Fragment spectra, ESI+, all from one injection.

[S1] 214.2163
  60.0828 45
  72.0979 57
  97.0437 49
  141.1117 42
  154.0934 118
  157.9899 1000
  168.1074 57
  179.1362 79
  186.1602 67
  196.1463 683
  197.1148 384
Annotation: Ion formula probably C13H28NO+. Some main peaks are unassigned, so the spectrum may be mixed. Retention 19.1 min.

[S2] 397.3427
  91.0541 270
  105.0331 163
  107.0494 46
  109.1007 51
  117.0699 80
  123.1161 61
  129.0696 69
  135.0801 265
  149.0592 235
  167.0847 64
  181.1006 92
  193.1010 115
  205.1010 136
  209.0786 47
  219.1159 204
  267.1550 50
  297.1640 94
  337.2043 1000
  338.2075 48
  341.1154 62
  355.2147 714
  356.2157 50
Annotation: Fragments with one fitting formula: 129.0696 C10H9+, 123.1161 C9H15+, 117.0699 C9H9+, 109.1007 C8H13+, 91.0541 C7H7+. Commonly read as 91.0541 (benzyl or tropylium), though other structures fit. No formula scored well. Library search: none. Retention 17.2 min.

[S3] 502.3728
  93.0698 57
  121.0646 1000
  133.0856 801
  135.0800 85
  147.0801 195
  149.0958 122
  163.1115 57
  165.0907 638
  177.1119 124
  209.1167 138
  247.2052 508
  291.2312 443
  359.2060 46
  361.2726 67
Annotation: [M+NH4]+ of C27H48O7; a weak lead is CCCCCCCCCc1ccc(OCCOCCOCCOCCOCCOCCO)cc1 or something close to it. Likely class: Benzene and substituted derivatives. (p = 0.51). Retention 19.2 min.
Peaks: 93.0698: C7H9+; 121.0646: C8H9O+; 135.0800: C9H11O+; 147.0801: C10H11O+; 149.0958: C10H13O+; 163.1115: C11H15O+; 165.0907: C10H13O2+; 209.1167: C12H17O3+; 247.2052: C17H27O+; 359.2060: C18H31O7+
Chance of each structure for C27H48O7 [M+NH4]+: CCCCCCCCCc1ccc(OCCOCCOCCOCCOCCOCCO)cc1: 20%; CCCCCCC(C)(C)c1ccc(OCCOCCOCCOCCOCCOCCO)cc1: 20%; CCC(C)CCC(CC)c1ccc(OCCOCCOCCOCCOCCOCCO)cc1: 4%; not listed: 56%

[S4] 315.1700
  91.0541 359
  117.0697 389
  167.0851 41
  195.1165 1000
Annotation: Fragments with one fitting formula: 117.0697 C9H9+, 91.0541 C7H7+. Commonly read as 91.0541 (benzyl or tropylium), though other structures fit. No formula scored well. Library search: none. Retention 18.2 min.

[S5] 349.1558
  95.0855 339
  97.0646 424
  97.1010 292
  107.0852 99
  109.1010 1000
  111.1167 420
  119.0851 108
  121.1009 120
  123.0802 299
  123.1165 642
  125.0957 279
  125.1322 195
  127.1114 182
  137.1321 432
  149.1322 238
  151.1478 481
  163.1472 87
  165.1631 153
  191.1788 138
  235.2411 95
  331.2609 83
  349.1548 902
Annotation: Fragments with one fitting formula: 165.1631 C12H21+, 163.1472 C12H19+, 151.1478 C11H19+, 149.1322 C11H17+, 137.1321 C10H17+, 125.1322 C9H17+, 123.1165 C9H15+, 121.1009 C9H13+, 119.0851 C9H11+, 111.1167 C8H15+, 109.1010 C8H13+, 107.0852 C8H11+, 97.1010 C7H13+, 95.0855 C7H11+. Candidate ion formulas, none certain: C19H26O4P+ (score 0.23, explains 97%); C21H21N2O3+ (score 0.09, explains 93%). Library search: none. Retention 19.1 min.

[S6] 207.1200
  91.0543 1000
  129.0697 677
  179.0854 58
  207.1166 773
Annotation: Candidate ion formulas, none certain: C13H19S+ (score 0.66, explains 56%). Assuming C13H19S+: assigned ions: 129.0697 C10H9+, 91.0543 C7H7+. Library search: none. Retention 18.2 min.

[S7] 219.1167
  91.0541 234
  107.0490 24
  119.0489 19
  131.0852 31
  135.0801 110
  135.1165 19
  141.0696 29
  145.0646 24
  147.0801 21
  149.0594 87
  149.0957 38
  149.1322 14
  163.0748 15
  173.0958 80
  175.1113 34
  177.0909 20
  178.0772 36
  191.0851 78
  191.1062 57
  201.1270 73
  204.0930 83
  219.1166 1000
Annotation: Ion formula probably C17H15+. Retention 18.9 min.

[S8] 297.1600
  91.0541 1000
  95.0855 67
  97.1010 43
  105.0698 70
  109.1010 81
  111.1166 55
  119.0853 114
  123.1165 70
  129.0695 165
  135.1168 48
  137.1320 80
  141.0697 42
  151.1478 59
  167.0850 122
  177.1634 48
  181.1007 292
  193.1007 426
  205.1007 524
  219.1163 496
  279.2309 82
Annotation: Fragments with one fitting formula: 151.1478 C11H19+, 137.1320 C10H17+, 129.0695 C10H9+, 123.1165 C9H15+, 119.0853 C9H11+, 111.1166 C8H15+, 109.1010 C8H13+, 105.0698 C8H9+, 95.0855 C7H11+, 91.0541 C7H7+. Commonly read as 91.0541 (benzyl or tropylium), though other structures fit. No formula scored well. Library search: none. Retention 18.8 min.

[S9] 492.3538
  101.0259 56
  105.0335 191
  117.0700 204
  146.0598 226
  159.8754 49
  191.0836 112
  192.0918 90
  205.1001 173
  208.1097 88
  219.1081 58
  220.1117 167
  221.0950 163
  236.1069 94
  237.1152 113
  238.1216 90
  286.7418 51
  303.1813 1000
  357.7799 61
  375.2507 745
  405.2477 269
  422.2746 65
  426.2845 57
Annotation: Fragments with one fitting formula: 117.0700 C9H9+. Candidate ion formulas, none certain: C25H50NO8+ (score 0.28, explains 86%). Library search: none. Retention 17.4 min.

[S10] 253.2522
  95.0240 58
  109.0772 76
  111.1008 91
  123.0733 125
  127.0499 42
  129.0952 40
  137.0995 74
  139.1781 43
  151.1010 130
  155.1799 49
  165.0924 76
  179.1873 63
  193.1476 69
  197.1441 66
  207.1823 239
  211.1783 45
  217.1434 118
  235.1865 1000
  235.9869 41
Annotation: Composition C17H33O+; not identified further. A better scan would help confirm this. Some main peaks are unassigned, so the spectrum may be mixed. Retention 19.1 min.

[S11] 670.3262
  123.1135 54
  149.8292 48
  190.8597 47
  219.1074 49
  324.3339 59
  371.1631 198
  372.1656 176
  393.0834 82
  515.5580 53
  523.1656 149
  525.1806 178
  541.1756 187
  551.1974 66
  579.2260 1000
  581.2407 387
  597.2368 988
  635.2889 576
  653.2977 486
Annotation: Losses from the precursor: NH3 to 653.2977, H2O + NH3 to 635.2889. No formula scored well. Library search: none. Retention 18.1 min.

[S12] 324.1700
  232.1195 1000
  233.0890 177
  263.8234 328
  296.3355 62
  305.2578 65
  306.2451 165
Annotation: Ion formula probably C19H22N3O2+. (p = 0.53). Retention 18.6 min.
Peaks: 232.1195: C13H16N2O2+•

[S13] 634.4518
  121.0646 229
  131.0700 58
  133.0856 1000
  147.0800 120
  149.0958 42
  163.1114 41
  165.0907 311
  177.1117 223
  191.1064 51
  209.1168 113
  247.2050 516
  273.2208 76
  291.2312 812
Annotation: [M+NH4]+ of C33H60O10; best candidate, uncertain: Nonoxynol-9, CCCCCCCCCc1ccc(OCCOCCOCCOCCOCCOCCOCCOCCOCCO)cc1. Likely class: Phenol ethers. (p = 0.52). Retention 17.1 min.
Peaks: 121.0646: C8H9O+; 131.0700: C6H11O3+; 133.0856: C6H13O3+; 147.0800: C10H11O+; 149.0958: C10H13O+; 163.1114: C11H15O+; 165.0907: C10H13O2+; 177.1117: C8H17O4+; 191.1064: C12H15O2+; 209.1168: C12H17O3+; 247.2050: C17H27O+; 273.2208: C19H29O+; 291.2312: C19H31O2+
Chance of each structure for C33H60O10 [M+NH4]+: Nonoxynol-9, CCCCCCCCCc1ccc(OCCOCCOCCOCCOCCOCCOCCOCCOCCO)cc1: 52%; CCC(C)CCC(CC)c1ccc(OCCOCCOCCOCCOCCOCCOCCOCCOCCO)cc1: 7%; CCC(C)CC(C)(CC)c1ccc(OCCOCCOCCOCCOCCOCCOCCOCCOCCO)cc1: 6%; CCCCCCC(C)(C)c1ccc(OCCOCCOCCOCCOCCOCCOCCOCCOCCO)cc1: 5%; not listed: 30%

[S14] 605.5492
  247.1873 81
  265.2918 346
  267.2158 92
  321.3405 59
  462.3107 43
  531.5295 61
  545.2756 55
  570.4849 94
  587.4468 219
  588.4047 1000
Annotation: Composition C39H73O4+; not identified further. A better scan would help confirm this. Some main peaks are unassigned, so the spectrum may be mixed. Retention 17.4 min.

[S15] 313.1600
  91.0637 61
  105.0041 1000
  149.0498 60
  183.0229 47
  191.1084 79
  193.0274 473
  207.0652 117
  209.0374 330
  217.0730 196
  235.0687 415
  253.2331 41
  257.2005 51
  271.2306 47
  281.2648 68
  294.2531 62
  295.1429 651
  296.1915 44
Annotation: Composition C23H21O+; not identified further. A better scan would help confirm this. Some main peaks are unassigned, so the spectrum may be mixed. Retention 17.0 min.

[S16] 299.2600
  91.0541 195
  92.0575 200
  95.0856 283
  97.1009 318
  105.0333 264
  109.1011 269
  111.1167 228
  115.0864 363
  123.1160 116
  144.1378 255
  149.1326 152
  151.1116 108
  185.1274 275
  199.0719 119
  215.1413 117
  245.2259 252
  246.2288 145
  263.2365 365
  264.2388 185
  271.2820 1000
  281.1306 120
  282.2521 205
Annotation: Fragments with one fitting formula: 97.1009 C7H13+, 95.0856 C7H11+, 91.0541 C7H7+. Commonly read as 91.0541 (benzyl or tropylium), though other structures fit. No formula scored well. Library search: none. Retention 18.7 min.

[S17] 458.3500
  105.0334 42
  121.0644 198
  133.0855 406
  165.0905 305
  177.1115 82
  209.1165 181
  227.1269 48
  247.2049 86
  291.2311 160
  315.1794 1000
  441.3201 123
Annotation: [M+NH4]+ of C25H44O6; a weak lead is CCCCCCC(C)(C)c1ccc(OCCOCCOCCOCCOCCO)cc1 or something close to it. Likely class: Benzene and substituted derivatives. (p = 0.52). Retention 18.4 min.
Peaks: 105.0334: C7H5O+; 121.0644: C8H9O+; 165.0905: C10H13O2+; 209.1165: C12H17O3+; 227.1269: C12H19O4+; 247.2049: C17H27O+; 315.1794: C16H27O6+; 441.3201: C25H45O6+ loss of NH3
Chance of each structure for C25H44O6 [M+NH4]+: CCCCCCC(C)(C)c1ccc(OCCOCCOCCOCCOCCO)cc1: 42%; CCCCCCCCCc1ccc(OCCOCCOCCOCCOCCO)cc1: 11%; CCCCCC(C)(CC)c1ccc(OCCOCCOCCOCCOCCO)cc1: 4%; CCC(C)CCC(CC)c1ccc(OCCOCCOCCOCCOCCO)cc1: 4%; not listed: 39%

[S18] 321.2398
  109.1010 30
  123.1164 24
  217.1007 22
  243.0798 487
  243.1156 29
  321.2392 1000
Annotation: Ion formula probably C18H34NaO3+. This spectrum alone may not be enough to confirm it. Retention 19.0 min.

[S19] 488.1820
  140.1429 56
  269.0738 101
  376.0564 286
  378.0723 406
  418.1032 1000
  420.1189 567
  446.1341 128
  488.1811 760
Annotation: Losses from the precursor: C3H6 to 446.1341, C5H8 to 420.1189. Fragments with one fitting formula: 140.1429 C9H18N+. No formula scored well. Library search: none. Retention 18.8 min.

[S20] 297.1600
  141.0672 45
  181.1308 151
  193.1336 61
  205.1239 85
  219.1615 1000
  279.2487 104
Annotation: Candidate ion formulas, none certain: C18H21N2O2+ (score 0.42, explains 51%). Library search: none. Retention 17.7 min.

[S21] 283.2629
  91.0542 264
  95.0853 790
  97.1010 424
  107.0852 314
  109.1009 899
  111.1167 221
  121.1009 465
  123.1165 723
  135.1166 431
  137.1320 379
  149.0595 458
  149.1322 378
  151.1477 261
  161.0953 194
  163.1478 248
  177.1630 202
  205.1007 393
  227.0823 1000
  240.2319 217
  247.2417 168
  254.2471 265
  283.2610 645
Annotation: C18H35O2+; most likely C18H34O2 as [M+H]+. No structure assigned. (p = 0.88). Retention 19.1 min.
Peaks: 91.0542: C7H7+; 95.0853: C7H11+; 97.1010: C7H13+; 107.0852: C8H11+; 109.1009: C8H13+; 111.1167: C8H15+; 121.1009: C9H13+; 123.1165: C9H15+; 135.1166: C10H15+; 137.1320: C10H17+; 149.1322: C11H17+; 151.1477: C11H19+; 247.2417: C18H31+ loss of 2 H2O; 283.2610: C18H35O2+ precursor

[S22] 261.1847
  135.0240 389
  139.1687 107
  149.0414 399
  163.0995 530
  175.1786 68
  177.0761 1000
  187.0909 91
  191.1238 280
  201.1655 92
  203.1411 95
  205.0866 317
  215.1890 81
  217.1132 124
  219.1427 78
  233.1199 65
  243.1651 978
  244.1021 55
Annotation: Ion formula probably C17H25O2+. A better scan would help confirm this. Some main peaks are unassigned, so the spectrum may be mixed. Retention 18.0 min.

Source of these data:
Sample origin: Homo sapiens
Acquired on: LTQ Orbitrap Velos
Preparation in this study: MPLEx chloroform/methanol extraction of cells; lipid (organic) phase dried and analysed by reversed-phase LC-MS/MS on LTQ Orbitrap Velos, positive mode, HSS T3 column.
Extract: MPLEx chloroform/methanol, lipid phase
Method: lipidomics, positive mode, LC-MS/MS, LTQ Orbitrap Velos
Material: primary human airway epithelial cells
Time: 48 h
Treatment: mock infection
Dataset: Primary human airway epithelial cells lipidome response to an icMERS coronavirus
